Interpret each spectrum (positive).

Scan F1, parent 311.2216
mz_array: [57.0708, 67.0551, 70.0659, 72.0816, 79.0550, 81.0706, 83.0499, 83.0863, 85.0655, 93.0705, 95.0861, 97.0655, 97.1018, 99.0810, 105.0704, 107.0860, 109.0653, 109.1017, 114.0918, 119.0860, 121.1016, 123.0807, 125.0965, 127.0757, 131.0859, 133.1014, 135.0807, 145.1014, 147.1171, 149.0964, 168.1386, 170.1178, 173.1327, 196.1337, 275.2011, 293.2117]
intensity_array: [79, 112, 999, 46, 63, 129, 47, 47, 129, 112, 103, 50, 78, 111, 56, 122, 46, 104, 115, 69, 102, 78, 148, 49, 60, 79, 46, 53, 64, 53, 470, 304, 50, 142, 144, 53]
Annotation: Precursor loses 2 H2O to 275.2011. Low-mass fragments fit 147.1171 C11H15+, 133.1014 C10H13+, 121.1016 C9H13+, 119.0860 C9H11+, 109.1017 C8H13+, 107.0860 C8H11+, 105.0704 C8H9+, 99.0810 C6H11O+, 97.1018 C7H13+, 97.0655 C6H9O+, 95.0861 C7H11+, 93.0705 C7H9+, 85.0655 C5H9O+, 81.0706 C6H9+, 79.0550 C6H7+, 70.0659 C4H8N+, 67.0551 C5H7+, 57.0708 C4H9+. Often a marker: 70.0659 (proline immonium); isomers are possible. Retention time: 11.6 min.

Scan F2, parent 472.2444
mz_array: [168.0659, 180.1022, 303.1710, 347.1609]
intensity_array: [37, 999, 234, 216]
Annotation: Tentative formulas, best first: C25H34N3O6+ (score 0.38, explains 96%). Retention time: 11.6 min.

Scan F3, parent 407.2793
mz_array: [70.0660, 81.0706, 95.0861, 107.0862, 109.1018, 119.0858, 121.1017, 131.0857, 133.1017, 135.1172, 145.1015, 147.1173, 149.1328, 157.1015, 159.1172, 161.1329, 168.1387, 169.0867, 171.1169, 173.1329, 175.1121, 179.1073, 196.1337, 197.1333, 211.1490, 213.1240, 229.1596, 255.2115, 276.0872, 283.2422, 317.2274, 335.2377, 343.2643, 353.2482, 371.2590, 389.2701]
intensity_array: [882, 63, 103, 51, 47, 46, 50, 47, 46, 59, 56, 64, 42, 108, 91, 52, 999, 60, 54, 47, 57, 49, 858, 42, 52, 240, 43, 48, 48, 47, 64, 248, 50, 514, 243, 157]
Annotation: Precursor loses H2O to 389.2701, 2 H2O to 371.2590, 3 H2O to 353.2482. Low-mass fragments fit 171.1169 C13H15+, 161.1329 C12H17+, 159.1172 C12H15+, 157.1015 C12H13+, 147.1173 C11H15+, 145.1015 C11H13+, 135.1172 C10H15+, 121.1017 C9H13+, 107.0862 C8H11+, 95.0861 C7H11+, 81.0706 C6H9+, 70.0660 C4H8N+. Often a marker: 70.0660 (proline immonium); isomers are possible. Retention time: 11.6 min.

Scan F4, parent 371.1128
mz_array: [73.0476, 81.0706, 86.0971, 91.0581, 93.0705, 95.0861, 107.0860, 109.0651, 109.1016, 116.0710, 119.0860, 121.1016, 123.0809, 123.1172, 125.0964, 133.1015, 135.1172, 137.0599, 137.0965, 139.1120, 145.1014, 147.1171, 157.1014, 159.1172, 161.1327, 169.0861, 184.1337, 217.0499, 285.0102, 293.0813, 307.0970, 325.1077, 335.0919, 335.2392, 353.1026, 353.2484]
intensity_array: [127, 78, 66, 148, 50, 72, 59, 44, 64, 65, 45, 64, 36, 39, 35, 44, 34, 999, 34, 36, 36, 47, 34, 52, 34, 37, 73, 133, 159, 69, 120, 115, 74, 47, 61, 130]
ion: [null, "C6H9+", null, null, "C7H9+", "C7H11+", "C8H11+", "C7H9O+", "C8H13+", null, "C9H11+", "C9H13+", null, null, null, "C10H13+", null, "C8H9O2+", null, null, null, null, null, "C12H15+", null, null, null, "C12H9O4+", null, "C18H13O4+ (C2H6O3 lost)", "C19H15O4+ (CH2O2 + H2O lost)", "C19H17O5+ (CH2O2 lost)", "C20H15O5+ (2 H2O lost)", null, "C20H17O6+ (H2O lost)", null]
Annotation: Likely formula C20H18O7 ([M+H]+, ion C20H19O7+). (p = 0.84). Retention time: 11.7 min.

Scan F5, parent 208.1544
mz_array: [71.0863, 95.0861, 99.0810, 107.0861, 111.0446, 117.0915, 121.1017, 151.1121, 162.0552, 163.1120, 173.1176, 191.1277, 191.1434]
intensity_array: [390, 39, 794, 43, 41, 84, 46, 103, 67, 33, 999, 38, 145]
ion: ["C5H11+", null, "C6H11O+", "C8H11+", "C6H7O2+ (C3H15NO2 lost)", "C6H13O2+ (C3H9NO2 lost)", null, null, null, null, "C9H17O3+ (H2O + NH3 lost)", null, null]
Annotation: Tentatively [(2R)-2,3-dihydroxypropyl] hexanoate, CCCCCC(=O)OCC(O)CO (C9H18O4, [M+NH4]+). (p = 0.53). Retention time: 11.7 min.
Ranked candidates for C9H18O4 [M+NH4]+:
  [(2R)-2,3-dihydroxypropyl] hexanoate, CCCCCC(=O)OCC(O)CO, p=0.53
  none of these, p=0.47

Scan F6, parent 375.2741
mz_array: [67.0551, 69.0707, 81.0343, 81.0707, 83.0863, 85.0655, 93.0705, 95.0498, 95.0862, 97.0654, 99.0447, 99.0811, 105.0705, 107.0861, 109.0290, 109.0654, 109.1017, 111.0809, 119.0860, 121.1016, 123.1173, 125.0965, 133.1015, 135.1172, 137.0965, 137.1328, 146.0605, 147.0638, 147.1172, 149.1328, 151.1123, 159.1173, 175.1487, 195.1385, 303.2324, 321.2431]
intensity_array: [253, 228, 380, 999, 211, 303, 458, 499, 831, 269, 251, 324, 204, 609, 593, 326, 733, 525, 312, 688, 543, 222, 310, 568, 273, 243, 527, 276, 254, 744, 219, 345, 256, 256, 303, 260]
ion: ["C5H7+", "C5H9+", "C5H5O+", "C6H9+", "C6H11+", "C5H9O+", "C7H9+", "C6H7O+", "C7H11+", "C6H9O+", "C5H7O2+", "C6H11O+", "C8H9+", "C8H11+", "C6H5O2+", "C7H9O+", "C8H13+", "C7H11O+", "C9H11+", "C9H13+", "C9H15+", "C8H13O+", "C10H13+", "C10H15+", "C9H13O+", "C10H17+", null, null, "C11H15+", "C11H17+", "C10H15O+", "C12H15+", "C13H19+", "C12H19O2+", "C20H31O2+ (H8O4 lost)", "C20H33O3+ (3 H2O lost)"]
Annotation: Likely formula C20H38O6 ([M+H]+, ion C20H39O6+). (p = 0.82). Retention time: 11.6 min.

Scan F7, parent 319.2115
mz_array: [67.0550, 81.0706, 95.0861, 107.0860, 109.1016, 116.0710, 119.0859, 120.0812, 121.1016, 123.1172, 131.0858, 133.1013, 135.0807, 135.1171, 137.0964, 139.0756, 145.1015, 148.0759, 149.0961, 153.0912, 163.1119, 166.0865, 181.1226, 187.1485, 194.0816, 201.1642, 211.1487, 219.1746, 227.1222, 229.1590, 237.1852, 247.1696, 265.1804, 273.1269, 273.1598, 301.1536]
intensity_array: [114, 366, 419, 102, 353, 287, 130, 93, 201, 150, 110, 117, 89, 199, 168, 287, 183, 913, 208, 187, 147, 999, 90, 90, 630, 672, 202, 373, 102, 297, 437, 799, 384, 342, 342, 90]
ion: ["C5H7+", "C6H9+", "C7H11+", "C8H11+", "C8H13+", null, "C9H11+", null, "C9H13+", "C9H15+", "C10H11+", "C10H13+", "C9H11O+", "C10H15+", "C9H13O+", "C8H11O2+", "C11H13+", null, "C10H13O+", "C9H13O2+", "C11H15O+", null, null, "C14H19+", null, "C15H21+", null, "C15H23O+", null, "C16H21O+ (H10O5 lost)", "C15H25O2+ (CH6O4 lost)", "C16H23O2+ (H8O4 lost)", "C16H25O3+ (3 H2O lost)", null, null, null]
Annotation: Likely formula C16H30O6 ([M+H]+, ion C16H31O6+). (p = 0.93). Retention time: 11.6 min.
Ranked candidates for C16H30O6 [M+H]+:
  7,8-dihydroxyhexadecanedioic acid, O=C(O)CCCCCCCC(O)C(O)CCCCCC(=O)O, p=0.28
  none of these, p=0.72

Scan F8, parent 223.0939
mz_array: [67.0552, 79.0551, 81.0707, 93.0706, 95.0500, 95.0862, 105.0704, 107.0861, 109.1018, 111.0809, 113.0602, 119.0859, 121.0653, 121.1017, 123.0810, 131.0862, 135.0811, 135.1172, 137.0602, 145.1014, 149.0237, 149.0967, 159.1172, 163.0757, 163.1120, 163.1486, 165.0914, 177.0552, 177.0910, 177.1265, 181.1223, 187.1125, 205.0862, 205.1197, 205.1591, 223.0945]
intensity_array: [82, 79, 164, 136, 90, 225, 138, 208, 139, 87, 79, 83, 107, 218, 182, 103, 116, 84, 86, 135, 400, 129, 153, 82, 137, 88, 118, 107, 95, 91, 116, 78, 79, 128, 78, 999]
ion: ["C5H7+", "C6H7+", "C6H9+", "C7H9+", "C6H7O+", "C7H11+", "C8H9+", "C8H11+", "C8H13+", "C7H11O+", "C6H9O2+", "C9H11+", "C8H9O+", "C9H13+", "C8H11O+", "C10H11+ (H5NaO4 lost)", "C9H11O+ (CH5NaO3 lost)", null, "C8H9O2+ (C2H7NaO2 lost)", null, null, "C10H13O+ (H3NaO3 lost)", null, "C10H11O2+ (H5NaO2 lost)", null, null, "C10H13O2+ (H3NaO2 lost)", null, null, null, null, null, null, null, null, "C10H16NaO4+ precursor"]
Annotation: Likely formula C10H16O4 ([M+Na]+, ion C10H16NaO4+). This scan alone may not settle the call. (p = 0.72). Retention time: 11.7 min.

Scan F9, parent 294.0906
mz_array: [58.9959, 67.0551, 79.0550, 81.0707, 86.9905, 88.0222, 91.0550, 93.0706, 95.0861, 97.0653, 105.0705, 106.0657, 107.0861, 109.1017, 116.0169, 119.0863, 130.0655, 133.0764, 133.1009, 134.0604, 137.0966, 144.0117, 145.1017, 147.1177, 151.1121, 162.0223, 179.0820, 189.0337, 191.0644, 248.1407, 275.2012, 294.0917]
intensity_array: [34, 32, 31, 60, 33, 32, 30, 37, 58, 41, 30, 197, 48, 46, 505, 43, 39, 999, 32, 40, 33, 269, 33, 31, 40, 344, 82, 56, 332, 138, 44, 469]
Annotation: Tentative formulas, best first: C13H16N3O3S+ (score 0.88, explains 92%). The first would be C13H15N3O3S as [M+H]+. Under C13H16N3O3S+: peaks explained: 191.0644 C10H11N2S+, 189.0337 C6H9N2O3S+, 179.0820 C9H11N2O2+, 162.0223 C5H8NO3S+, 151.1121 C10H15O+, 144.0117 C5H6NO2S+, 133.0764 C8H9N2+, 119.0863 C9H11+, 116.0169 C4H6NOS+, 109.1017 C8H13+, 107.0861 C8H11+, 106.0657 C7H8N+, 97.0653 C6H9O+, 95.0861 C7H11+, 81.0707 C6H9+. Retention time: 11.7 min.

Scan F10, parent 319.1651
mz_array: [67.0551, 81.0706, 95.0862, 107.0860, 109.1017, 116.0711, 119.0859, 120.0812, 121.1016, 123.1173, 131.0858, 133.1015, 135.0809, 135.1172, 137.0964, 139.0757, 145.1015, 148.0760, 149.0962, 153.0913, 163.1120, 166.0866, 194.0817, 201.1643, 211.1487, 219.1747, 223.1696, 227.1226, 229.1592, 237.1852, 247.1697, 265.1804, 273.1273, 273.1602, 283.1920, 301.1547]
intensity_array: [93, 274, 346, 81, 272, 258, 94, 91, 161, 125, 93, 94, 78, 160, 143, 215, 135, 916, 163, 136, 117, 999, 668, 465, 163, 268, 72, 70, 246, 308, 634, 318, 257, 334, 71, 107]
ion: ["C5H7+", "C6H9+", "C7H11+", "C8H11+", "C8H13+", "C5H10NO2+", "C9H11+", "C8H10N+", "C9H13+", "C9H15+", "C10H11+", "C10H13+", "C9H11O+", "C10H15+", "C9H13O+", "C8H11O2+", "C11H13+", "C9H10NO+", "C10H13O+", "C9H13O2+", "C11H15O+", "C9H12NO2+", "C10H12NO3+", "C15H21+", "C16H19+", "C15H23O+ (C2N2O3 lost)", "C14H23O2+ (C3N2O2 lost)", null, "C16H21O+ (CH2N2O3 lost)", null, "C16H23O2+ (CN2O2 lost)", null, null, "C16H21N2O2+ (CH2O2 lost)", null, "C17H21N2O3+ (H2O lost)"]
Annotation: Likely formula C17H22N2O4 ([M+H]+, ion C17H23N2O4+). (p = 0.81). Retention time: 11.6 min.

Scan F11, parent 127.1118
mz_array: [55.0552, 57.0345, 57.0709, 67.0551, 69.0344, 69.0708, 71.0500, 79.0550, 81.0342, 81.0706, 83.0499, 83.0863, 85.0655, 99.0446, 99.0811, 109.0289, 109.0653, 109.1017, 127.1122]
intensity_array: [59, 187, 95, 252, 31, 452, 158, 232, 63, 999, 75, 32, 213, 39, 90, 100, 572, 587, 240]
ion: ["C4H7+ (C4H8O lost)", "C3H5O+ (C5H10 lost)", "C4H9+ (C4H6O lost)", "C5H7+ (C3H8O lost)", null, "C5H9+ (C3H6O lost)", "C4H7O+ (C4H8 lost)", "C6H7+ (C2H8O lost)", null, "C6H9+ (C2H6O lost)", "C5H7O+ (C3H8 lost)", null, "C5H9O+ (C3H6 lost)", null, "C6H11O+ (C2H4 lost)", null, null, "C8H13+ (H2O lost)", "C8H15O+ precursor"]
Annotation: Likely formula C8H14O ([M+H]+, ion C8H15O+). (p = 0.86). Retention time: 11.6 min.

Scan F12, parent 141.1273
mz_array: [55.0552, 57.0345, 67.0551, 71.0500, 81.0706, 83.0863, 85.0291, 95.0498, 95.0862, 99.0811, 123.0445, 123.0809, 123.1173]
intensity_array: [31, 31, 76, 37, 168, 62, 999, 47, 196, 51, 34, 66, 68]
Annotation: Likely formula C9H16O ([M+H]+, ion C9H17O+). Some main peaks are unassigned, so the spectrum may be mixed. Retention time: 11.7 min.

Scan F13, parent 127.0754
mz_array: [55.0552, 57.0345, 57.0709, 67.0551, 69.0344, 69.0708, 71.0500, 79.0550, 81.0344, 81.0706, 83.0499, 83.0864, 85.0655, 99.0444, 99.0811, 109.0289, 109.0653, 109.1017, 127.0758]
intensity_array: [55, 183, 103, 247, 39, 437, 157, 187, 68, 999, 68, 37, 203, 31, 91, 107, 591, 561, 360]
ion: ["C4H7+ (C3H4O2 lost)", "C3H5O+ (C4H6O lost)", "C4H9+ (C3H2O2 lost)", "C5H7+ (C2H4O2 lost)", null, "C5H9+ (C2H2O2 lost)", "C4H7O+ (C3H4O lost)", "C6H7+ (CH4O2 lost)", "C5H5O+ (C2H6O lost)", "C6H9+ (CH2O2 lost)", "C5H7O+ (C2H4O lost)", null, "C5H9O+ (C2H2O lost)", null, "C6H11O+ (CO lost)", null, "C7H9O+ (H2O lost)", null, "C7H11O2+ precursor"]
Annotation: Likely formula C7H10O2 ([M+H]+, ion C7H11O2+). (p = 0.87). Retention time: 11.6 min.

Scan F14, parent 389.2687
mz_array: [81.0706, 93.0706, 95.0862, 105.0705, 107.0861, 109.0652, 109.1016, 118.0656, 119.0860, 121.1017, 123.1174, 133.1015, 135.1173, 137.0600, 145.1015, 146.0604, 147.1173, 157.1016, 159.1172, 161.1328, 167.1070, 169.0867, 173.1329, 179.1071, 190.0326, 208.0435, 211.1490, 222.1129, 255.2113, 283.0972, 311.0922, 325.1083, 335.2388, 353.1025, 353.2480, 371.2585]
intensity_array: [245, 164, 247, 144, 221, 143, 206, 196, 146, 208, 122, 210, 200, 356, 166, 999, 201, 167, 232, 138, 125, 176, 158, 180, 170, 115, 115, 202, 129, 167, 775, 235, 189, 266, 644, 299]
ion: ["C6H9+", "C7H9+", "C7H11+", "C8H9+", "C8H11+", "C7H9O+", "C8H13+", null, "C9H11+", "C9H13+", "C9H15+", "C10H13+", "C10H15+", "C8H9O2+", "C11H13+", null, "C11H15+", "C12H13+", "C12H15+", "C12H17+", "C10H15O2+", "C9H13O3+", "C13H17+", "C11H15O2+", null, null, "C16H19+", null, "C19H27+", null, null, null, "C24H31O+ (3 H2O lost)", null, "C24H33O2+ (2 H2O lost)", "C24H35O3+ (H2O lost)"]
Annotation: Composition C24H37O4+; not identified further. (p = 0.98). Retention time: 11.6 min.
Ranked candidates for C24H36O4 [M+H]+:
  3,12-Diketocholanic acid, CC(CCC(=O)O)C1CCC2C3CCC4CC(=O)CCC4(C)C3CC(=O)C12C, p=0.12
  3,11-Dioxo-5beta-cholan-24-oic Acid, CC(CCC(=O)O)C1CCC2C3CCC4CC(=O)CCC4(C)C3C(=O)CC12C, p=0.03
  none of these, p=0.85

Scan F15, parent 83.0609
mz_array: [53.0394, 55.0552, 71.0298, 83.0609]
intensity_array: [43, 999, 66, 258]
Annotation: Likely formula C4H6N2 ([M+H]+, ion C4H7N2+). Retention time: 11.6 min.

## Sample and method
Source: Mus musculus
MS platform: Q-Exactive
Study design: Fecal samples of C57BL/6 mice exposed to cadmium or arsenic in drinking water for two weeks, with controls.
Sample metadata: medium: drinking water; material: feces; method: nanoLC Q-Exactive positive DDA; time: 2 weeks exposure; strain: C57BL/6
Title: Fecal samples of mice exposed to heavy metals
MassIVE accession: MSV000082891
